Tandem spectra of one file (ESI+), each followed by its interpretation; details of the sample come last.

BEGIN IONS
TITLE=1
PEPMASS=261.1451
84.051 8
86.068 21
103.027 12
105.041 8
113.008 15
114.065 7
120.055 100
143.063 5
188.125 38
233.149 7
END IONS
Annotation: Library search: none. Formula: undetermined. Low-mass fragments fit 120.055 C6H6N3+, 114.065 C4H8N3O+. Eluted at 201 s.

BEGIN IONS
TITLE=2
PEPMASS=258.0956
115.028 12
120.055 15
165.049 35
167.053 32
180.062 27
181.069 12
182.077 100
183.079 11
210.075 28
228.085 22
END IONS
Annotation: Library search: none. Formula: undetermined. Mass differences fit CH2O to 228.085. Low-mass fragments fit 120.055 C6H6N3+. Eluted at 202 s.

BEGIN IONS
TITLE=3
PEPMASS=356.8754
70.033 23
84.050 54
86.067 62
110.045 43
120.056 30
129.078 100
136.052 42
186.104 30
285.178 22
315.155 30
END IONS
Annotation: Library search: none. Formula: undetermined. Low-mass fragments fit 120.056 C6H6N3+. Eluted at 197 s.

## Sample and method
Acquired on: impact HD
Preparation in this study: Culture on ISP2 agar 4 days, extracted with 50% MeOH/water, freeze-dried and resuspended; UltiMate 3000 UPLC, Kinetex 1.7 um C18 column, Bruker Maxis Impact Q-TOF, ESI positive.
Study design: Amycolatopsis sp. AA4 was grown on ISP2 agar and extracted to profile its metabolites by LC-MS/MS. Culture extracts are run alongside uninoculated medium controls, analysis blanks and pooled QC samples.
Run details: extract: 50% methanol in water; run type: medium control; medium: ISP2 agar; method: C18 reversed phase, positive ESI, Q-TOF (impact HD)
Dataset: Amycolatopsis sp AA4 - small dataset
Keywords: Amycolatopsis, Actinobacteria
Repository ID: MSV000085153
